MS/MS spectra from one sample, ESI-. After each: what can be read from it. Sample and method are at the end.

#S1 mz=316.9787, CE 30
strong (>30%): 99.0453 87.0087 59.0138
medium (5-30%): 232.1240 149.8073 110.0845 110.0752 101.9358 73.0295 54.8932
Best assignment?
Likely salt cluster ion: C2H11O9Na6-. This scan alone may not settle the call. The spectrum may be mixed. Observed at 28.2 min.

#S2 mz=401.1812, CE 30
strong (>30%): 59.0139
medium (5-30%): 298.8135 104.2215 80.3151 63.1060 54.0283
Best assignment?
Tentative composition C19H29O9-. Much of the strong signal is not assigned to this ion. The spectrum may be mixed. Observed at 28.2 min.

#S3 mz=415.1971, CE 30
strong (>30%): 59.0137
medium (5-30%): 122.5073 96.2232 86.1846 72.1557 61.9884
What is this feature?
Tentative composition C20H31O9-. This scan alone may not settle the call. Much of the strong signal is not assigned to this ion. The spectrum may be mixed. Observed at 28.2 min.

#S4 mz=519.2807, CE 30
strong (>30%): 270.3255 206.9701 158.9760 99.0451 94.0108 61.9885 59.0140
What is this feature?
Tentative composition C25H43O11-. This ion alone may not settle the call. Much of the strong signal is not assigned to this ion. The spectrum may be mixed. Observed at 28.2 min.

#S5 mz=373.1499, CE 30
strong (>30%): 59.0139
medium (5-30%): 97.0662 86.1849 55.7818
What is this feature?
The ion is C17H25O9-. The spectrum may be mixed. Observed at 28.2 min.
Peak assignments: 59.0139 C2H3O2- | 97.0662 C6H9O-

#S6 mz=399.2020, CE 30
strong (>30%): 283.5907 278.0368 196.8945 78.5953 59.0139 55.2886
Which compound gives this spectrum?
Tentative composition C20H31O8-. Much of the strong signal is not assigned to this ion. The spectrum may be mixed. Observed at 28.2 min.

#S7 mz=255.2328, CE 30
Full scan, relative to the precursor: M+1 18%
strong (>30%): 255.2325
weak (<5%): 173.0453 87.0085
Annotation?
Tentative composition C16H31O2-. This scan alone may not settle the call. Observed at 28.2 min.

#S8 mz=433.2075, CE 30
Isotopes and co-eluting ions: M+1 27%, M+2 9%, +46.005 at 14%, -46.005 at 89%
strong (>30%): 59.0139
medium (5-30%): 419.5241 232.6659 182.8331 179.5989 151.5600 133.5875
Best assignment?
The ion is C20H33O10-. This scan alone may not settle the call. Much of the strong signal is not assigned to this ion. Observed at 28.2 min.

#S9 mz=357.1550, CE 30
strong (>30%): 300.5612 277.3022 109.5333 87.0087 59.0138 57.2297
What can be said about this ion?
The ion is C17H25O8-. The spectrum may be mixed. Observed at 28.2 min.
Peak assignments: 59.0138 C2H3O2- | 87.0087 C3H3O3-

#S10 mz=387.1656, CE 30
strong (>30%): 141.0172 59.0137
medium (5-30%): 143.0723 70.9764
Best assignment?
Tentative composition C18H27O9-. The spectrum may be mixed. Observed at 28.2 min.
Peak assignments: 59.0137 C2H3O2- | 143.0723 C7H11O3-

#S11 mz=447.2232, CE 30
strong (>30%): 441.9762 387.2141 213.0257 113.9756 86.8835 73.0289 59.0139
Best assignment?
Tentative composition C21H35O10-. Much of the strong signal is not assigned to this ion. The spectrum may be mixed. Observed at 28.2 min.

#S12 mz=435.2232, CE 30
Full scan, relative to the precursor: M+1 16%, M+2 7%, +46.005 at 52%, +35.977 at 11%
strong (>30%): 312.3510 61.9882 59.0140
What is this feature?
Tentative composition C20H35O10-. This scan alone may not settle the call. Much of the strong signal is not assigned to this ion. Observed at 28.3 min.

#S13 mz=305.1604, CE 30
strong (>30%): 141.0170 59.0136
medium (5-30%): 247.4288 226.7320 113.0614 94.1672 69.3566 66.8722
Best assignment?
Tentative composition C14H25O7-. This scan alone may not settle the call. Much of the strong signal is not assigned to this ion. The spectrum may be mixed. Observed at 28.3 min.

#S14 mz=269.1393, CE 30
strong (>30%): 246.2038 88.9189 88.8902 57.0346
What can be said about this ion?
Tentative composition C14H21O5-. This scan alone may not settle the call. The spectrum may be mixed. Observed at 28.3 min.

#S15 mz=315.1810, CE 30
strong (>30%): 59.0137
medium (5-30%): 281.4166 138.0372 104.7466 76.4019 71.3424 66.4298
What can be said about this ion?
The ion is C16H27O6-. This scan alone may not settle the call. Much of the strong signal is not assigned to this ion. The spectrum may be mixed. Observed at 28.3 min.

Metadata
Sample origin: Caenorhabditis elegans
MS platform: Thermo Orbitrap ID-X Tribrid
Method: negative mode lipidomics, C18
Time: day 1 adult
Medium: NGM plates with OP50, 51 mM NaCl
Material: whole worms (day 1 adults)
Genotype: osm-8(dr170) mutant
Run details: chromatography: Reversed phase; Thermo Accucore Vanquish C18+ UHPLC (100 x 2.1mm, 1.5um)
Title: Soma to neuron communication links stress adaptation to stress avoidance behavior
